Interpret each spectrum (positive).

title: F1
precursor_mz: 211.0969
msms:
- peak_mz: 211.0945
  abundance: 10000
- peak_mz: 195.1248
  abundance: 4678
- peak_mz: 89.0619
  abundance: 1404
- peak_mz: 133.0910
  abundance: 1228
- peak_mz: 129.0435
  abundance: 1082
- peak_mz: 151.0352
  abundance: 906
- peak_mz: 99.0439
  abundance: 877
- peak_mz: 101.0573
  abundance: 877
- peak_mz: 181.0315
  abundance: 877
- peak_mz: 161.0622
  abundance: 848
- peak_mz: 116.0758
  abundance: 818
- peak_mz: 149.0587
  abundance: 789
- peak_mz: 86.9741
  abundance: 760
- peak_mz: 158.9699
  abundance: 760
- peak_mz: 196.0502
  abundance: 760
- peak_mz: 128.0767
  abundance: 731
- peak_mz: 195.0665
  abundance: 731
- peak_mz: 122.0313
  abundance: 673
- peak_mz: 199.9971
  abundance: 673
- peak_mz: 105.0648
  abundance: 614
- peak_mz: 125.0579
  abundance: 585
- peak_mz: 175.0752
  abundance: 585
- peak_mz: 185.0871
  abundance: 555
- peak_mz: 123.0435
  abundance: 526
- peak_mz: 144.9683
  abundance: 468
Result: Mass differences fit 2 H2O to 175.0752. By mass alone: 99.0439 C5H7O2+. Retention 0.6 min.

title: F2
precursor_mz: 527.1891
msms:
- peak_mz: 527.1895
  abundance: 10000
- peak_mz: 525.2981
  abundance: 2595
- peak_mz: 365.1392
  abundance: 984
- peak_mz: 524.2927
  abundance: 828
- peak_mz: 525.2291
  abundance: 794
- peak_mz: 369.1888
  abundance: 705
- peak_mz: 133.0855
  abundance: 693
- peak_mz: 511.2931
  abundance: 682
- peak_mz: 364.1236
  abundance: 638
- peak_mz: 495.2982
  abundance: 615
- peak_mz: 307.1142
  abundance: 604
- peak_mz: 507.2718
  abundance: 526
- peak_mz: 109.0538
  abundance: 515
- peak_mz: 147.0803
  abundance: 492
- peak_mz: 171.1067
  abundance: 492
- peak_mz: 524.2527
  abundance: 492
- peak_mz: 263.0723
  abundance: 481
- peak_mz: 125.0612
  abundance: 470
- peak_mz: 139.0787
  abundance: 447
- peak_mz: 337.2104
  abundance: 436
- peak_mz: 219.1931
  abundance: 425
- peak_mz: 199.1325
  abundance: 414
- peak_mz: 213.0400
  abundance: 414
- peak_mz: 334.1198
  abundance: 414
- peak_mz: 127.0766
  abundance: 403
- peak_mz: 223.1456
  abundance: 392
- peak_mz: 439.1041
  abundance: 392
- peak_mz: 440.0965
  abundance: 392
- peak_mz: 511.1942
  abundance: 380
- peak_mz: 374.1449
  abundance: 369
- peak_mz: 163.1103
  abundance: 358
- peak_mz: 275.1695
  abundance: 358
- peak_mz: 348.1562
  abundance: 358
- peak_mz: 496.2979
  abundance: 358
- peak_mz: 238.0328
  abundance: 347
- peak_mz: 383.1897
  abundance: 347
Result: Ion formula probably C26H32NaO10+. Retention 3.9 min.

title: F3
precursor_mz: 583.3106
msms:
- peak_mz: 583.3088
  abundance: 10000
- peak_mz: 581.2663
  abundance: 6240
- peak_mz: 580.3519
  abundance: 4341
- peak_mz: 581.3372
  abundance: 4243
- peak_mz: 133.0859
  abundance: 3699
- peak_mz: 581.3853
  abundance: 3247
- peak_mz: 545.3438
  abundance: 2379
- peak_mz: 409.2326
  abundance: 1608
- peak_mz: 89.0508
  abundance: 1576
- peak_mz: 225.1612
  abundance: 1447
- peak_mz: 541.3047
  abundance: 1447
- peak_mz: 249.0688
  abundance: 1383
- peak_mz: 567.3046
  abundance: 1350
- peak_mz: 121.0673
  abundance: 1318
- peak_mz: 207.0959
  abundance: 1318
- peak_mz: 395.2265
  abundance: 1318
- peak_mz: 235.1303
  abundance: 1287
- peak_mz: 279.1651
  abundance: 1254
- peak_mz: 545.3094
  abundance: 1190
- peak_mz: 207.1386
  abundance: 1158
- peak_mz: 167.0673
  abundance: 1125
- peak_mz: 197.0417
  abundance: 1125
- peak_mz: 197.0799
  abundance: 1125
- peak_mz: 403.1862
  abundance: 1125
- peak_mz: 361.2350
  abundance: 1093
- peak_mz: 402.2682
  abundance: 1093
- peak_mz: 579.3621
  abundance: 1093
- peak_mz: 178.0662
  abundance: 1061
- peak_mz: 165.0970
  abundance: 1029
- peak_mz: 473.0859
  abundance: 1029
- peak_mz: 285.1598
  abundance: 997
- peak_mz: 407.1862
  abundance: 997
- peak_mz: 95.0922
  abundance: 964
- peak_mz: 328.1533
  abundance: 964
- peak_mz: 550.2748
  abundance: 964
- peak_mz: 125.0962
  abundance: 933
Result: By mass alone: 133.0859 C6H13O3+, 125.0962 C8H13O+. Possible markers: 133.0859 (polyethylene glycol unit). Retention 4.4 min.

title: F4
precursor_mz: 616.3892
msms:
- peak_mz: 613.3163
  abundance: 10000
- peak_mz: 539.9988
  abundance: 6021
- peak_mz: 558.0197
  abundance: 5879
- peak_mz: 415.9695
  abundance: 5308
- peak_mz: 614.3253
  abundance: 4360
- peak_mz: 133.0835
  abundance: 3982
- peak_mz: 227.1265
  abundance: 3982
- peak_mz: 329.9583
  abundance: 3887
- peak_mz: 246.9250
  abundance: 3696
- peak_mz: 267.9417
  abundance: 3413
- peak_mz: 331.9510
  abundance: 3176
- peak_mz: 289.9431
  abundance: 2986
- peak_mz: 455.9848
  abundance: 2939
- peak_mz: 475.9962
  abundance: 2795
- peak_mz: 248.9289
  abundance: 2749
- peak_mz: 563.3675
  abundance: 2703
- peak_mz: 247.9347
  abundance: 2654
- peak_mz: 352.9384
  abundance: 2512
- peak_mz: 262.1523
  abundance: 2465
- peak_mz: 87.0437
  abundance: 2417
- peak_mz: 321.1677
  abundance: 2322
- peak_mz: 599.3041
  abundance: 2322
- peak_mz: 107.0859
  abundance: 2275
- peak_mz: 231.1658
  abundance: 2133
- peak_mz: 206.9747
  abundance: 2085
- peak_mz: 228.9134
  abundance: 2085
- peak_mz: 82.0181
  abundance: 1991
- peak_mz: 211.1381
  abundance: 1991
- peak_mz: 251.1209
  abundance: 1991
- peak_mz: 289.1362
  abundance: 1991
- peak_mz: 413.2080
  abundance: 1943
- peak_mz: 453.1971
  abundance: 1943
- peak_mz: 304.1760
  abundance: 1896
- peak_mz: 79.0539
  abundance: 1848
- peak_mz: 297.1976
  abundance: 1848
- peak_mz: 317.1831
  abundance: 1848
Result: By mass alone: 107.0859 C8H11+, 87.0437 C4H7O2+, 79.0539 C6H7+. Retention 4.5 min.

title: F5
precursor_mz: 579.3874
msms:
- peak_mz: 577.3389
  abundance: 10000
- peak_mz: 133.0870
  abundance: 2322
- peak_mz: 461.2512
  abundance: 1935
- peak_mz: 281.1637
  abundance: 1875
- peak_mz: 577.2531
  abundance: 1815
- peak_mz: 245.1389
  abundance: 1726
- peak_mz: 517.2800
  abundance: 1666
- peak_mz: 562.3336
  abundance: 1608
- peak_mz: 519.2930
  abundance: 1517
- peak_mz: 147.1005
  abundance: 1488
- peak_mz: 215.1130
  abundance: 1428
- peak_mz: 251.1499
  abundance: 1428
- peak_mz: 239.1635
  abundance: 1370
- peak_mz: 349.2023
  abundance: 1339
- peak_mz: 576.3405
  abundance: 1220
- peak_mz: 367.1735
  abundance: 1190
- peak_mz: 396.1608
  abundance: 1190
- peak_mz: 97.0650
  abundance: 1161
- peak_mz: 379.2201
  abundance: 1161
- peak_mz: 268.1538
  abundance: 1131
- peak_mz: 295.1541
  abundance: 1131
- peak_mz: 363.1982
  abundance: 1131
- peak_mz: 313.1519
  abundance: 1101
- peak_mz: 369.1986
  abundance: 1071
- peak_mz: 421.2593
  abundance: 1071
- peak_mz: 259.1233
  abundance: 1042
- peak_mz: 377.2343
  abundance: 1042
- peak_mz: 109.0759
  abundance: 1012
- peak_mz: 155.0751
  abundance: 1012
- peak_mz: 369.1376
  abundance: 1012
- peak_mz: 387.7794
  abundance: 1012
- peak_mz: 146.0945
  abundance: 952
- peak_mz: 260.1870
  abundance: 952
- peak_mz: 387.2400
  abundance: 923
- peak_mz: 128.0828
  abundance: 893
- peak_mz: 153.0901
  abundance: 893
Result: By mass alone: 109.0759 C6H9N2+, 97.0650 C6H9O+. Retention 4.5 min.

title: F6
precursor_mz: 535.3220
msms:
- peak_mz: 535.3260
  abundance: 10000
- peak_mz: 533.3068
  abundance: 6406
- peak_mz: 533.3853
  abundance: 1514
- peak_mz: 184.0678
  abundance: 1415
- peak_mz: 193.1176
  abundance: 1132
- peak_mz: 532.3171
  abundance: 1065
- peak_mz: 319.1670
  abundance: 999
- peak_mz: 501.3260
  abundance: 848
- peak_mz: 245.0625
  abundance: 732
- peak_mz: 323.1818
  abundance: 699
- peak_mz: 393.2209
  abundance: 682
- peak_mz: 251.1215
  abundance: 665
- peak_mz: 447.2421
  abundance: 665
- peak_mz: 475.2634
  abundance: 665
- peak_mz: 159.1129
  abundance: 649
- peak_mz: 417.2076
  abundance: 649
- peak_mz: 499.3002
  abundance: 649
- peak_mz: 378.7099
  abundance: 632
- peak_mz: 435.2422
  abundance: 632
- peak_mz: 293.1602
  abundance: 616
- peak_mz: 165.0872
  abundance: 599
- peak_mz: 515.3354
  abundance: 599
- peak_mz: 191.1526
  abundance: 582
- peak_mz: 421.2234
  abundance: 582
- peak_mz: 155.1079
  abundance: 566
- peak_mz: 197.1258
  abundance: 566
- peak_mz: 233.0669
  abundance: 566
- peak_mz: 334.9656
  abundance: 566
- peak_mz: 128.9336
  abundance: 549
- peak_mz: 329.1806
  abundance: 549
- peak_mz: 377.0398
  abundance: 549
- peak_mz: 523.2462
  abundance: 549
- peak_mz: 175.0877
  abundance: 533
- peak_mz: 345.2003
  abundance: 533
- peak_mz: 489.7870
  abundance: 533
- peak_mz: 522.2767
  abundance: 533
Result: Mass differences fit 2 H2O to 499.3002. By mass alone: 159.1129 C7H15N2O2+. Retention 4.6 min.

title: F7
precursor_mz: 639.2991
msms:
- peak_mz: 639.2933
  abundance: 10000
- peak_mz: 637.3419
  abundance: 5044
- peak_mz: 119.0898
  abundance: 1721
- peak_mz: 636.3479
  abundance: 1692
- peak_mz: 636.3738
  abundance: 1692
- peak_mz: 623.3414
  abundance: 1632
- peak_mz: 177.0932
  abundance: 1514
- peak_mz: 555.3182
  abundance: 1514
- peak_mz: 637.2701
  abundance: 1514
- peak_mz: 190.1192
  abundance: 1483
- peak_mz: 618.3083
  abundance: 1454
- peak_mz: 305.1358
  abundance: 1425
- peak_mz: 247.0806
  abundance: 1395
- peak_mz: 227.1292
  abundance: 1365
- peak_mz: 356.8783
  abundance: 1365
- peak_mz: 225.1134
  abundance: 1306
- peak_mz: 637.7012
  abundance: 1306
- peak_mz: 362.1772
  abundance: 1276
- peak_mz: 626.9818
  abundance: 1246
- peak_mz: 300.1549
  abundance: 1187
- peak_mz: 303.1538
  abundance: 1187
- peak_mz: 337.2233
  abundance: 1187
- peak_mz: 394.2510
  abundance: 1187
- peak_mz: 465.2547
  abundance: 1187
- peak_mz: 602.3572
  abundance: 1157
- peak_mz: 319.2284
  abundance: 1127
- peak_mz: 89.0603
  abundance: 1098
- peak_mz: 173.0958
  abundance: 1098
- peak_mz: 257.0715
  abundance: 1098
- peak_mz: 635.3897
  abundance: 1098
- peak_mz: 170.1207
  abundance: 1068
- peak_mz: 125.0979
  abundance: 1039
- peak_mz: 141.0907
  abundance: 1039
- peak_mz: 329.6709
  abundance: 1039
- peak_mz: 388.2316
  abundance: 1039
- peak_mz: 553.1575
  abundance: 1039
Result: By mass alone: 141.0907 C8H13O2+, 89.0603 C4H9O2+. Possible markers: 89.0603 (polyethylene glycol unit). Retention 4.7 min.

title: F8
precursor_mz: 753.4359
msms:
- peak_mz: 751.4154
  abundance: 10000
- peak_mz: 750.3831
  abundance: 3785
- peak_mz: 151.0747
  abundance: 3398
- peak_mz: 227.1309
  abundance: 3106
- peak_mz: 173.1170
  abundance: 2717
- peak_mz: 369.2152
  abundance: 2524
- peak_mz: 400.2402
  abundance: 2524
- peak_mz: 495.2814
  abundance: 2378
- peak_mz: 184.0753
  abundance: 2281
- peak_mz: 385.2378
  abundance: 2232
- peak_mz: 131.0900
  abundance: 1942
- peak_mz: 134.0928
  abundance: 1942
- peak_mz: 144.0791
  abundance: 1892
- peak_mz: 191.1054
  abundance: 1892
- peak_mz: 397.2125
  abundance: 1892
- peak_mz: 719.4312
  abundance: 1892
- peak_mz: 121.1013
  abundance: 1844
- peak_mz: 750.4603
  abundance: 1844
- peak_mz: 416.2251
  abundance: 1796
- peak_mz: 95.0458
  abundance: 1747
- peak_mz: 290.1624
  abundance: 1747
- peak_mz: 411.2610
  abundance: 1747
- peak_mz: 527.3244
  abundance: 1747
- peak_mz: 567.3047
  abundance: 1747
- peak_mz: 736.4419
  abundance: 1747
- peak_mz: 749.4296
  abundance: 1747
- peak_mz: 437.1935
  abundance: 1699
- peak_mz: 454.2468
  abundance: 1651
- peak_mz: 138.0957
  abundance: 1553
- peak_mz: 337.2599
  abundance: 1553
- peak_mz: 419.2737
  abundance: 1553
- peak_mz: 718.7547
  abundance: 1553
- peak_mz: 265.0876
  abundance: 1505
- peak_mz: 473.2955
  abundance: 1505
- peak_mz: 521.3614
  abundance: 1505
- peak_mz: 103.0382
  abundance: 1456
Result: By mass alone: 173.1170 C9H17O3+, 121.1013 C9H13+, 103.0382 C4H7O3+. Retention 5.3 min.

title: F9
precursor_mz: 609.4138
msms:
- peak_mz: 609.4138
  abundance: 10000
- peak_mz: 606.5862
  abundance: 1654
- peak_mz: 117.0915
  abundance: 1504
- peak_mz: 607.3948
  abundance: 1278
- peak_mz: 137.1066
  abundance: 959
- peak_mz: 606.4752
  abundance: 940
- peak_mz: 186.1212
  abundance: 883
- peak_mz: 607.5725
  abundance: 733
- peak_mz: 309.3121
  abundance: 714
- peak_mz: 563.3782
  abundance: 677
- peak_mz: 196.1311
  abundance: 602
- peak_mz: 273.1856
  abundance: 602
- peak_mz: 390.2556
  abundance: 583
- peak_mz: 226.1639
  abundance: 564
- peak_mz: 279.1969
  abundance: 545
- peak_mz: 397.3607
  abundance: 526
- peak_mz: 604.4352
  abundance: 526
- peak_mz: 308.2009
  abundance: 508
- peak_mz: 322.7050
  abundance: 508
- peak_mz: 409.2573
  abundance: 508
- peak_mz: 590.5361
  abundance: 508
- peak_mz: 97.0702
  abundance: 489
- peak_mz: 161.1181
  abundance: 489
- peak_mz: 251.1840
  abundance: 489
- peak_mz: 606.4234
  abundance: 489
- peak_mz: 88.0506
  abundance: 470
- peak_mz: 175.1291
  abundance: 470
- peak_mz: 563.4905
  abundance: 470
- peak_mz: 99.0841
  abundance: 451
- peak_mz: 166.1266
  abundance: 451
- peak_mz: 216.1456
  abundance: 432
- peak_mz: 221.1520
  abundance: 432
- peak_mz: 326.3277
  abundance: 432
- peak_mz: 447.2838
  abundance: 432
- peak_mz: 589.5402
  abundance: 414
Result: By mass alone: 137.1066 C8H13N2+, 117.0915 C6H13O2+. Retention 9.0 min.
